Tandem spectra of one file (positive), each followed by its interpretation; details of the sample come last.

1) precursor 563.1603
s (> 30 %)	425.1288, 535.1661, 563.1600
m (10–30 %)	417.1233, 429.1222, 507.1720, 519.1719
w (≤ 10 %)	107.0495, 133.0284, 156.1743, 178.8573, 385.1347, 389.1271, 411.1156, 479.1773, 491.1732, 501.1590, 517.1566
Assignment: Ion formula probably C36H23N2O5+. (p = 0.62). RT 521 s.
Peaks: 107.0495: C7H7O+; 133.0284: C8H5O2+; 385.1347: C27H17N2O+; 389.1271: C26H17N2O2+; 417.1233: C27H17N2O3+; 425.1288: C29H17N2O2+; 429.1222: C28H17N2O3+; 479.1773: C33H23N2O2+ (loss of C3O3); 501.1590: C35H21N2O2+ (loss of CH2O3); 507.1720: C34H23N2O3+ (loss of C2O2); 517.1566: C35H21N2O3+ (loss of CH2O2); 519.1719: C35H23N2O3+ (loss of CO2); 535.1661: C35H23N2O4+ (loss of CO); 563.1600: C36H23N2O5+ (precursor)

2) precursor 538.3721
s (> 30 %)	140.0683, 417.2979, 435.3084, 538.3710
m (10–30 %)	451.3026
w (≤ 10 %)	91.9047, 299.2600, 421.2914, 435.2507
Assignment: Tentatively LDGCC 18:1, CCCCCCCCC=CCCCCCCCC(=O)OCC(O)COC(OCC[N+](C)(C)C)C(=O)[O-] or a related isomer (C28H53NO7, [M+Na]+). This ion alone may not settle the call. (p = 0.65). RT 569 s.
Peaks: 140.0683: C5H11NNaO2+; 417.2979: C24H42NaO4+; 435.3084: C24H44NaO5+; 451.3026: C24H44NaO6+ (loss of C4H9NO); 538.3710: C28H53NNaO7+ (precursor)

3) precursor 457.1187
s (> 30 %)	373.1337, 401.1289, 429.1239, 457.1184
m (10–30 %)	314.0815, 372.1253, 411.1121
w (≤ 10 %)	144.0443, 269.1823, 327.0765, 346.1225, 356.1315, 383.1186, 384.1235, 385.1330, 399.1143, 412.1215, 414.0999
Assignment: Ion C29H17N2O4+, likely [M+H]+ of C29H16N2O4; structure open. (p = 0.81). RT 532 s.
Peaks: 144.0443: C9H6NO+; 314.0815: C20H12NO3+; 372.1253: C26H16N2O+•; 373.1337: C26H17N2O+ (loss of C3O3); 383.1186: C27H15N2O+ (loss of C2H2O3); 401.1289: C27H17N2O2+ (loss of C2O2); 411.1121: C28H15N2O2+ (loss of CH2O2); 429.1239: C28H17N2O3+ (loss of CO); 457.1184: C29H17N2O4+ (precursor)

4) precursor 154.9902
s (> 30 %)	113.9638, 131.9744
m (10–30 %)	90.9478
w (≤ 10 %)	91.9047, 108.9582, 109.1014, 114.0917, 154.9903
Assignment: Likely inorganic or metal-containing ion. (p = 0.80). RT 552 s.

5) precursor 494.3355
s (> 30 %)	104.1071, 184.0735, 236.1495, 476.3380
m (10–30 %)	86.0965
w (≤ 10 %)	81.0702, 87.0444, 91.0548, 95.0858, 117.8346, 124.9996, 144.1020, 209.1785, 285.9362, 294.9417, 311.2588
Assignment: Low-mass fragments fit 144.1020 C7H14NO2+, 104.1071 C5H14NO+, 86.0965 C5H12N+. Commonly read as 104.1071 (choline), though other structures fit. RT 525 s.

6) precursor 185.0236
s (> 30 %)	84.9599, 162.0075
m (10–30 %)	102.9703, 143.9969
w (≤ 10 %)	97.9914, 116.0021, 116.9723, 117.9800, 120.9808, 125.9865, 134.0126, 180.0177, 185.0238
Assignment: Probably not a sample metabolite as such: calcium adduct ion, CaC5H9N2O3+. (p = 0.93). RT 520 s.

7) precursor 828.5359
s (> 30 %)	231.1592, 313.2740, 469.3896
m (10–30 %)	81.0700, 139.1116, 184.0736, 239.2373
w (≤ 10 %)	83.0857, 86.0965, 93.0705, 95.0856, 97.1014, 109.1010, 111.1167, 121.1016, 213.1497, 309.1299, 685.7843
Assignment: Low-mass fragments fit 97.1014 C7H13+, 95.0856 C7H11+, 86.0965 C5H12N+, 83.0857 C6H11+, 81.0700 C6H9+. RT 577 s.

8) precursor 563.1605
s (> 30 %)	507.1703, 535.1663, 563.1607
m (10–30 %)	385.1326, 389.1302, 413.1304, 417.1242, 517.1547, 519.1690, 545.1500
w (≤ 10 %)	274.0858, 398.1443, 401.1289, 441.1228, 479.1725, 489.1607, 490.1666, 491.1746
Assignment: Ion formula probably C36H23N2O5+. (p = 0.62). RT 531 s.
Peaks: 274.0858: C18H12NO2+; 385.1326: C27H17N2O+; 389.1302: C26H17N2O2+; 401.1289: C27H17N2O2+; 413.1304: C28H17N2O2+; 417.1242: C27H17N2O3+; 441.1228: C29H17N2O3+; 489.1607: C34H21N2O2+ (loss of C2H2O3); 491.1746: C34H23N2O2+ (loss of C2O3); 507.1703: C34H23N2O3+ (loss of C2O2); 517.1547: C35H21N2O3+ (loss of CH2O2); 519.1690: C35H23N2O3+ (loss of CO2); 535.1663: C35H23N2O4+ (loss of CO); 545.1500: C36H21N2O4+ (loss of H2O); 563.1607: C36H23N2O5+ (precursor)

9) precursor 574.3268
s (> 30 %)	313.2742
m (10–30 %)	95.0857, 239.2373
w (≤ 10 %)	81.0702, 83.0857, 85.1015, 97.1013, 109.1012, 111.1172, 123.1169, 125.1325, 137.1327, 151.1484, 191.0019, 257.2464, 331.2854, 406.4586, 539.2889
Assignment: Tentatively the lipid SQMG 16:0 (C25H48O11S, [M+NH4]+). (p = 0.59). RT 536 s.
Peaks: 81.0702: C6H9+; 83.0857: C6H11+; 85.1015: C6H13+; 95.0857: C7H11+; 97.1013: C7H13+; 109.1012: C8H13+; 123.1169: C9H15+; 239.2373: C16H31O+; 257.2464: C16H33O2+; 313.2742: C19H37O3+; 331.2854: C19H39O4+; 539.2889: C25H47O10S+ (loss of H2O + NH3)

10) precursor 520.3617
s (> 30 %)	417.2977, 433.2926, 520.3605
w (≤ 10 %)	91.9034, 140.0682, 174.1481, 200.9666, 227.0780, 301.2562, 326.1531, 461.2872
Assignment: Ion formula probably C28H51NNaO6+. A better scan would help confirm this. (p = 0.68). RT 563 s.
Peaks: 417.2977: C24H42NaO4+; 433.2926: C24H42NaO5+ (loss of C4H9NO); 520.3605: C28H51NNaO6+ (precursor)

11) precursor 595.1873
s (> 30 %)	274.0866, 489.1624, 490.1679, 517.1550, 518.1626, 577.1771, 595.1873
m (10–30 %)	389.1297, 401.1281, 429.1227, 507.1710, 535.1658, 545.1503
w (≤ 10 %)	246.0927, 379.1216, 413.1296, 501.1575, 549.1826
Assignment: Ion C37H27N2O6+, likely [M+H]+ of C37H26N2O6; structure open. Class: Indoles and derivatives. (p = 0.87). RT 516 s.
Peaks: 246.0927: C17H12NO+; 274.0866: C18H12NO2+; 379.1216: C28H15N2+; 389.1297: C26H17N2O2+; 401.1281: C27H17N2O2+; 413.1296: C28H17N2O2+; 429.1227: C28H17N2O3+; 489.1624: C34H21N2O2+; 490.1679: C34H22N2O2+•; 507.1710: C34H23N2O3+ (loss of C3H4O3); 517.1550: C35H21N2O3+ (loss of C2H6O3); 535.1658: C35H23N2O4+ (loss of C2H4O2); 545.1503: C36H21N2O4+ (loss of CH6O2); 549.1826: C36H25N2O4+ (loss of CH2O2); 577.1771: C37H25N2O5+ (loss of H2O); 595.1873: C37H27N2O6+ (precursor)

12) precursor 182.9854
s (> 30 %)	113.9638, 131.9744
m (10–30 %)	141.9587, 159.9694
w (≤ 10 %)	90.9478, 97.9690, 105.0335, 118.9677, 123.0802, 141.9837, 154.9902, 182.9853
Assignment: Likely inorganic or metal-containing ion. (p = 0.80). RT 556 s.

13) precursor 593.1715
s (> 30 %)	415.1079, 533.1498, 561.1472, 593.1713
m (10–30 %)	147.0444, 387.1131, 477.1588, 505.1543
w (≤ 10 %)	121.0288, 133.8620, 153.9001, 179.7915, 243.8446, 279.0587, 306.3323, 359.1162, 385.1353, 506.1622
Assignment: Ion formula probably C37H25N2O6+. (p = 0.66). RT 534 s.
Peaks: 121.0288: C7H5O2+; 147.0444: C9H7O2+; 385.1353: C27H17N2O+; 387.1131: C26H15N2O2+; 415.1079: C27H15N2O3+; 477.1588: C33H21N2O2+; 505.1543: C34H21N2O3+ (loss of C3H4O3); 533.1498: C35H21N2O4+ (loss of C2H4O2); 561.1472: C36H21N2O5+ (loss of CH4O); 593.1713: C37H25N2O6+ (precursor)

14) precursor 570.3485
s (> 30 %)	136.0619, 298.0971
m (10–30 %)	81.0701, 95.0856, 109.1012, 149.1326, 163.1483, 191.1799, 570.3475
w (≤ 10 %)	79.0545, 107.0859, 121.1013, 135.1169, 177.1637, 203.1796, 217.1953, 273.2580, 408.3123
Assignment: Low-mass fragments fit 163.1483 C12H19+, 149.1326 C11H17+, 136.0619 C5H6N5+, 135.1169 C10H15+, 121.1013 C9H13+, 109.1012 C8H13+, 107.0859 C8H11+, 95.0856 C7H11+, 81.0701 C6H9+. Commonly read as 136.0619 (protonated adenine), though other structures fit. RT 560 s.

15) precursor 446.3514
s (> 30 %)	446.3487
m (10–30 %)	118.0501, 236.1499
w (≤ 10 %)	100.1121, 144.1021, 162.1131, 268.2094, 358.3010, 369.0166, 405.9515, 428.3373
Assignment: Low-mass fragments fit 162.1131 C7H16NO3+, 144.1021 C7H14NO2+, 118.0501 C4H8NO3+, 100.1121 C6H14N+. RT 536 s.

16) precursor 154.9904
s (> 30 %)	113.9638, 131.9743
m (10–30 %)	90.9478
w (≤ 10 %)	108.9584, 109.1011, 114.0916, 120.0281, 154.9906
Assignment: Likely inorganic or metal-containing ion. (p = 0.80). RT 558 s.

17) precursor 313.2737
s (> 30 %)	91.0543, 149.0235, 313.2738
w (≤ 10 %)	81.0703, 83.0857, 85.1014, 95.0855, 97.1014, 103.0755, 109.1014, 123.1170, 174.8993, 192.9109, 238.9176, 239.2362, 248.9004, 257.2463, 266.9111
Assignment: Tentatively the lipid MG 16:0 (C19H38O4, [M+H-H2O]+). (p = 0.67). RT 572 s.
Peaks: 81.0703: C6H9+; 83.0857: C6H11+; 85.1014: C6H13+; 91.0543: C7H7+; 95.0855: C7H11+; 109.1014: C8H13+; 313.2738: C19H37O3+ (precursor)

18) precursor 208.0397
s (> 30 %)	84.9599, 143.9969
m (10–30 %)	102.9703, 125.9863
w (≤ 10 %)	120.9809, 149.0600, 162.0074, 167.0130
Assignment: Probably not a sample metabolite as such: calcium adduct ion, CaC7H10N3O2+. (p = 0.80). RT 533 s.

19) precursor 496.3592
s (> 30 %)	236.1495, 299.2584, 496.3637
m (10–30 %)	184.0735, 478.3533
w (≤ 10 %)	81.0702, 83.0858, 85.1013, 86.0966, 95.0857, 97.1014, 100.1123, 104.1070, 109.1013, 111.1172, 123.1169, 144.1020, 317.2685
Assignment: Low-mass fragments fit 144.1020 C7H14NO2+, 123.1169 C9H15+, 111.1172 C8H15+, 109.1013 C8H13+, 104.1070 C5H14NO+, 100.1123 C6H14N+, 97.1014 C7H13+, 95.0857 C7H11+, 86.0966 C5H12N+, 85.1013 C6H13+, 83.0858 C6H11+, 81.0702 C6H9+. RT 547 s.

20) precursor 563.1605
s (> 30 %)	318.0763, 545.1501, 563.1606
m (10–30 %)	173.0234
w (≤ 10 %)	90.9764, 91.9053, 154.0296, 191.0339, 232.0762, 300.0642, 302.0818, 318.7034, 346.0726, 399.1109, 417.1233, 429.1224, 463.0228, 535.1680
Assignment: Ion formula probably C36H23N2O5+. (p = 0.57). RT 561 s.
Peaks: 191.0339: C10H7O4+; 232.0762: C16H10NO+; 318.0763: C19H12NO4+; 535.1680: C35H23N2O4+ (loss of CO); 545.1501: C36H21N2O4+ (loss of H2O); 563.1606: C36H23N2O5+ (precursor)

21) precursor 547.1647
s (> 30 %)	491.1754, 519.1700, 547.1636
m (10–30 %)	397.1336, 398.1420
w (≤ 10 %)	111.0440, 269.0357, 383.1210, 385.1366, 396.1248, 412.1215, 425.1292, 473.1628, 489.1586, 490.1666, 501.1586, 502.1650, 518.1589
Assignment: Losses from the precursor: CO to 519.1700. Ranked ion formulas (unconfirmed): C21H32NaO15+ (94% of fragment height). RT 575 s.

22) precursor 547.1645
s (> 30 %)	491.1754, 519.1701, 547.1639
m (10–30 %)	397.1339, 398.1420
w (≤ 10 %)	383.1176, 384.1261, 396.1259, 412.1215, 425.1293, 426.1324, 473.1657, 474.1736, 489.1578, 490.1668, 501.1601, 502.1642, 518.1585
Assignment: Losses from the precursor: CO to 519.1701. Ranked ion formulas (unconfirmed): C21H32NaO15+ (95% of fragment height). RT 569 s.

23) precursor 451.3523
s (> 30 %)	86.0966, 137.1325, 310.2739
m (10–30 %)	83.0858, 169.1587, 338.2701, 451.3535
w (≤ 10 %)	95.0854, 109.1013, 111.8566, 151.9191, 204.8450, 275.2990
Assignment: Ion formula probably C26H47N2O4+. (p = 0.81). RT 564 s.
Peaks: 83.0858: C6H11+; 86.0966: C5H12N+; 95.0854: C7H11+; 109.1013: C8H13+; 137.1325: C10H17+; 169.1587: C11H21O+; 310.2739: C19H36NO2+; 338.2701: C20H36NO3+; 451.3535: C26H47N2O4+ (precursor)

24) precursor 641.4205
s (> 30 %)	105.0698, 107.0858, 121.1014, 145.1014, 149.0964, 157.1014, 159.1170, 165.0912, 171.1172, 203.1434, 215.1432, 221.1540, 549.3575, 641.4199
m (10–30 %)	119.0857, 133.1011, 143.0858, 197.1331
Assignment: Composition C42H57O5+; not identified further. Class: Prenol lipids. (p = 0.95). RT 574 s.
Peaks: 105.0698: C8H9+; 107.0858: C8H11+; 119.0857: C9H11+; 121.1014: C9H13+; 133.1011: C10H13+; 143.0858: C11H11+; 145.1014: C11H13+; 149.0964: C10H13O+; 157.1014: C12H13+; 159.1170: C12H15+; 165.0912: C10H13O2+; 171.1172: C13H15+; 197.1331: C15H17+; 203.1434: C14H19O+; 215.1432: C15H19O+; 221.1540: C14H21O2+; 549.3575: C35H49O5+ (loss of C7H8); 641.4199: C42H57O5+ (precursor)
Ranked candidates for C42H58O6 [M+H-H2O]+: Fucoxanthin, CC(=O)OC1CC(C)(C)C(=C=CC(C)=CC=CC(C)=CC=CC=C(C)C=CC=C(C)C(=O)CC23OC2(C)CC(O)CC3(C)C)C(C)(O)C1 (23%); something else (77%)

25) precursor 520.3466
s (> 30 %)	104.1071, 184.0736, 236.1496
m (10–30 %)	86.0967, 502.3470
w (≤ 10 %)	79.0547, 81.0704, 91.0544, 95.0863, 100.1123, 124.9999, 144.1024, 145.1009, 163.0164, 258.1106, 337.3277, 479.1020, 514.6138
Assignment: Low-mass fragments fit 144.1024 C7H14NO2+, 104.1071 C5H14NO+, 86.0967 C5H12N+. Commonly read as 104.1071 (choline), though other structures fit. Ranked ion formulas (unconfirmed): C24H51NNaO9+ (83% of fragment height). RT 540 s.

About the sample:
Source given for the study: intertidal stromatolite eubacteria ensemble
MS platform: Q Exactive
Study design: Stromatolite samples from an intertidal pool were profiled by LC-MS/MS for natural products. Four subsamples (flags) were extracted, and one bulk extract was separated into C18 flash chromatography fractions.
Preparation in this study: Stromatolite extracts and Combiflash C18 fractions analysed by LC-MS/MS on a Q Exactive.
Flag: 3
Setting: intertidal pool
Material: stromatolite
Dataset: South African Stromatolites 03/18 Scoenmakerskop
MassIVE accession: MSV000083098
